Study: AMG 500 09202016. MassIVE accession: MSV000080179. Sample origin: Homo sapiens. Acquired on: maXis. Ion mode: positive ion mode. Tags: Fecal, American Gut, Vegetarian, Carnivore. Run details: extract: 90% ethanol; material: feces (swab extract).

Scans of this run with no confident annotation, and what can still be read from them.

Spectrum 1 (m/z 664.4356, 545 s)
95.084  238 "C7H11+", 120.043  524 "C7H6NO+", 138.054  624 "C7H8NO2+", 189.163  288 "C14H21+", 201.162  240 "C15H21+", 213.165  227, 405.350  1000 "C30H45+", 406.357  281 "C30H46+•", 527.389  924, 528.390  285.
Interpretation: Tentatively Zucchini factor B, CC1(COC(=O)c2ccccc2)CCC2(C)CCC3(C)C4=CCC5C(C)(CCC(OC(=O)c6ccc(N)cc6)C5(C)C)C4=CCC3(C)C2C1 or a related isomer (C44H57NO4, [M+H]+).
Chance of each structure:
- Zucchini factor B, CC1(COC(=O)c2ccccc2)CCC2(C)CCC3(C)C4=CCC5C(C)(CCC(OC(=O)c6ccc(N)cc6)C5(C)C)C4=CCC3(C)C2C1 as [M+H]+: 41%
- 7-Epizucchini factor A, CC1(COC(=O)c2ccccc2)CCC2(C)CCC3(C)C4=C(CCC3(C)C2C1)C1(C)CCC(OC(=O)c2ccc(N)cc2)C(C)(C)C1CC4O as [M+H-H2O]+: 5%
- something else: 54%

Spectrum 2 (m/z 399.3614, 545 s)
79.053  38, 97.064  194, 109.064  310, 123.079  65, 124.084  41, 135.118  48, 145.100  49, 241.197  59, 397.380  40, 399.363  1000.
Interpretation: Candidate ion formulas, none certain: C28H47O+, score 0.71. Under C28H47O+: fragment formulas: 145.100 C11H13+, 123.079 C8H11O+, 109.064 C7H9O+, 97.064 C6H9O+, 79.053 C6H7+.

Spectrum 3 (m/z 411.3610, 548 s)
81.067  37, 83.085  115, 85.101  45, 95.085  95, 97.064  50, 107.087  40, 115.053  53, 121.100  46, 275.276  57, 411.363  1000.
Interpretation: Fragments with one fitting formula: 121.100 C9H13+, 115.053 C9H7+, 95.085 C7H11+, 85.101 C6H13+, 83.085 C6H11+.

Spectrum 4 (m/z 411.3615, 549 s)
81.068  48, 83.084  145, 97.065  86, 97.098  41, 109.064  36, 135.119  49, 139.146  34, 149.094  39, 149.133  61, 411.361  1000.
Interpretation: Ion formula probably C29H47O+. A better scan would help confirm this.

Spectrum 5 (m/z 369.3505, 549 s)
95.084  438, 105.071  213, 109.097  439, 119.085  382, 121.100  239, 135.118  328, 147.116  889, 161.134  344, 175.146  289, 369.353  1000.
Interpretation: Fragments with one fitting formula: 147.116 C11H15+, 121.100 C9H13+, 119.085 C9H11+, 95.084 C7H11+.

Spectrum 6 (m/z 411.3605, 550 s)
81.068  30, 83.084  143 "C6H11+", 97.063  106 "C6H9O+", 97.099  30, 109.062  43, 123.115  29 "C9H15+", 139.147  39 "C10H19+", 161.096  33 "C11H13O+", 163.147  30 "C12H19+", 411.362  1000 "precursor".
Interpretation: Ion formula probably C29H47O+.
Chance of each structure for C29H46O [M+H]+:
- Stigmasta-4,22-dien-3-one, CCC(C=CC(C)C1CCC2C3CCC4=CC(=O)CCC4(C)C3CCC12C)C(C)C: 14%
- CCC1=CC2=CC(=O)CCC2(C)C2CCC3(C)C(C(C)CCCC(C)C)CCC3C12: 9%
- CC=C(CCC(C)C1CCC2C3CCC4=CC(=O)CCC4(C)C3CCC12C)C(C)C: 5%
- C=C(CCC(C)C1CCC2C3CCC4=CC(=O)CCC4(C)C3CCC12C)C(C)(C)C: 4%
- something else: 68%

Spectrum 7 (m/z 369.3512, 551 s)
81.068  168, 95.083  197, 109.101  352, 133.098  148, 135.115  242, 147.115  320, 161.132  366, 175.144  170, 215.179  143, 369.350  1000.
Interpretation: The ion is C27H45+.

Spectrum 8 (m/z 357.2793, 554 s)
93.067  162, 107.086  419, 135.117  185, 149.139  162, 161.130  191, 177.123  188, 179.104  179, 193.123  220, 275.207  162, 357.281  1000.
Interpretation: Fragments with one fitting formula: 149.139 C5H17N4O+.

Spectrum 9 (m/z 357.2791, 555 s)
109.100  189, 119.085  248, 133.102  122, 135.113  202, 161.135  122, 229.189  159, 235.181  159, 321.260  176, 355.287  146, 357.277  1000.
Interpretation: Ion formula probably C24H37O2+.

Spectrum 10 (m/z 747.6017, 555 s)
83.086  23, 200.170  23, 227.200  779 "C14H27O2+", 228.205  152, 255.232  835, 256.237  139, 283.263  1000 "C18H35O2+", 284.268  147, 285.267  21.
Interpretation: [M+H]+ of C42H82O10; probably CCCCCCCCCCCCCCCC(=O)OCCOCCOCCOCCOCCOCCOCCOC(=O)CCCCCCCCCCC or a near isomer.

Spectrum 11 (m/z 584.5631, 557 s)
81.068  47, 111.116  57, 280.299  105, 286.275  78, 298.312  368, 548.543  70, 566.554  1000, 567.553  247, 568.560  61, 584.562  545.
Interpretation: The ion is C36H74NO4+. A better scan would help confirm this.

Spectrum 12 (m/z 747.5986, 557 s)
184.079  40, 199.167  179 "C12H23O2+", 227.200  1000 "C14H27O2+", 228.203  182, 255.233  503, 256.238  103, 283.263  939 "C18H35O2+", 284.268  199, 311.291  138 "C20H39O2+", 312.300  67.
Interpretation: Tentatively CCCCCCCCCCCCCCCC(=O)OCCOCCOCCOCCOCCOCCOCCOC(=O)CCCCCCCCCCC or a related isomer (C42H82O10, [M+H]+).

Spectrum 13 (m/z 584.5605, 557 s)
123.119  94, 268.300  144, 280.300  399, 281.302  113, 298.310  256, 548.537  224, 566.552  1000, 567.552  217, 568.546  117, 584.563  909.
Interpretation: Losses from the precursor: 2 H2O to 548.537.

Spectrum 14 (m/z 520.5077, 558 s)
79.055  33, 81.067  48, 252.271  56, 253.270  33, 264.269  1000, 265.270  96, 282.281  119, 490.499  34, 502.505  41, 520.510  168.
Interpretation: The ion is C34H66NO2+. A better scan would help confirm this.

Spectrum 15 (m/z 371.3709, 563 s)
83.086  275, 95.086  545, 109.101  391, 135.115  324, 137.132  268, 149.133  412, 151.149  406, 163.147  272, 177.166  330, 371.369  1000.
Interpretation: Fragments with one fitting formula: 163.147 C12H19+, 137.132 C10H17+, 135.115 C10H15+, 109.101 C8H13+, 95.086 C7H11+, 83.086 C6H11+.

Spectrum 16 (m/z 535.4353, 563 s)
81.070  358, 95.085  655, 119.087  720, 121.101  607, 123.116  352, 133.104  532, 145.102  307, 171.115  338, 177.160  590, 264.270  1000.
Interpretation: Fragments with one fitting formula: 123.116 C9H15+, 121.101 C9H13+, 95.085 C7H11+, 81.070 C6H9+.

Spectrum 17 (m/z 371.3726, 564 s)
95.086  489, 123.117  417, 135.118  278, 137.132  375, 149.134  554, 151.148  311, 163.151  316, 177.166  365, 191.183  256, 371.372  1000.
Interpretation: Fragments with one fitting formula: 151.148 C11H19+, 137.132 C10H17+, 123.117 C9H15+.

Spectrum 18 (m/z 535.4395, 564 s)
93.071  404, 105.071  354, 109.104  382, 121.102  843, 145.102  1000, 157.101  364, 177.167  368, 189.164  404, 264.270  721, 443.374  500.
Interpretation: No confident match or formula.

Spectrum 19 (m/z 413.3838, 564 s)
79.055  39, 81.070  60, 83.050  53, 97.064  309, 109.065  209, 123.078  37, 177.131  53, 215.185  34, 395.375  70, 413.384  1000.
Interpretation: Fragments with one fitting formula: 97.064 C6H9O+, 81.070 C6H9+.

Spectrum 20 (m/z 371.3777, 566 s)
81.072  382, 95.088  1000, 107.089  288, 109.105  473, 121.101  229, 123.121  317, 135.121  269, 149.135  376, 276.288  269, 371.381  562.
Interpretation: Fragments with one fitting formula: 121.101 C9H13+.

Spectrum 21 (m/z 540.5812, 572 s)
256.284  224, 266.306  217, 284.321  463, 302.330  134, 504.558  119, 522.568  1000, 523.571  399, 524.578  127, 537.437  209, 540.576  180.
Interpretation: Losses from the precursor: H2O to 522.568, 2 H2O to 504.558.

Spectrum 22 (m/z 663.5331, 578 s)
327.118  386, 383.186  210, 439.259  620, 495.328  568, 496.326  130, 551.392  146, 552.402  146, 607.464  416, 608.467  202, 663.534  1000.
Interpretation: Unknown.

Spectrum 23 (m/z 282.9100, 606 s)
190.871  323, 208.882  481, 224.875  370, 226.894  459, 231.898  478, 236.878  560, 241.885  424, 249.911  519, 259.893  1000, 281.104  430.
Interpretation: Likely inorganic or metal-containing ion. A better scan would help confirm this.

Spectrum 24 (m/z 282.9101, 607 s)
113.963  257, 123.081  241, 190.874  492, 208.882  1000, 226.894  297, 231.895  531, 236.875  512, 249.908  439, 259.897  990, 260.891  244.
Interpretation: Likely inorganic or metal-containing ion. A better scan would help confirm this.

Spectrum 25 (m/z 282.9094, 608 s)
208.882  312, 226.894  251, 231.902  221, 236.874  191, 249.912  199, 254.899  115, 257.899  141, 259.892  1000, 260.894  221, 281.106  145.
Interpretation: Likely inorganic or metal-containing ion. A better scan would help confirm this.

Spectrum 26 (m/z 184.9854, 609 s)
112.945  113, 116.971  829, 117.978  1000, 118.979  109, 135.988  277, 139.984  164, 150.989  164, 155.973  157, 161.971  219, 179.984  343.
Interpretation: Likely inorganic or metal-containing ion. A better scan would help confirm this.

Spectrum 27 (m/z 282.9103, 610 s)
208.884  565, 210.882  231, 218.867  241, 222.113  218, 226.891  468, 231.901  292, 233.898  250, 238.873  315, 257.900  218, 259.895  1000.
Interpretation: Likely inorganic or metal-containing ion. A better scan would help confirm this.

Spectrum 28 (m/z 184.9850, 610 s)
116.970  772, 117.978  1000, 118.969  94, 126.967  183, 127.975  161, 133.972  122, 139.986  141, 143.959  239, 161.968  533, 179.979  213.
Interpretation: Likely inorganic or metal-containing ion.

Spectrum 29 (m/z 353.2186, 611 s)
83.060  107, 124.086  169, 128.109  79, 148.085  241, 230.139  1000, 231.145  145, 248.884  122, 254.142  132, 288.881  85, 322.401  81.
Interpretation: Fragments with one fitting formula: 148.085 C8H10N3+, 83.060 C4H7N2+.

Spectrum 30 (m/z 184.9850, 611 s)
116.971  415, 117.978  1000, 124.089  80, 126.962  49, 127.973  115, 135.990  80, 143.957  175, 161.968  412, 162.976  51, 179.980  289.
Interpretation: Likely inorganic or metal-containing ion.

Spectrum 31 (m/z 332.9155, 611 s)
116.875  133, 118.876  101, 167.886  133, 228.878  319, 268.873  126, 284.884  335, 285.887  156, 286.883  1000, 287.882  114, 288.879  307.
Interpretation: Likely inorganic or metal-containing ion.

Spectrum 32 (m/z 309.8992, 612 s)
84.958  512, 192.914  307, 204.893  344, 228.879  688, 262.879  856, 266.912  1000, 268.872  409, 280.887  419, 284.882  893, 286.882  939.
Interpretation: Ion formula probably C5H6BrNNaO6S+. A better scan would help confirm this. Some main peaks are unassigned, so the spectrum may be mixed.

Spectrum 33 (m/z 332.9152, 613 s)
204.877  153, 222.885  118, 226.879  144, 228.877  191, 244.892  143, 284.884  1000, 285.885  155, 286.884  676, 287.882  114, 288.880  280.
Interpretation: Likely inorganic or metal-containing ion.

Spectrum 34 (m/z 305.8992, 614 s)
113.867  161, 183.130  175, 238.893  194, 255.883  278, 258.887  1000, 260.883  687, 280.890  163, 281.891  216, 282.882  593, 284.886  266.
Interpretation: Likely inorganic or metal-containing ion. A better scan would help confirm this.
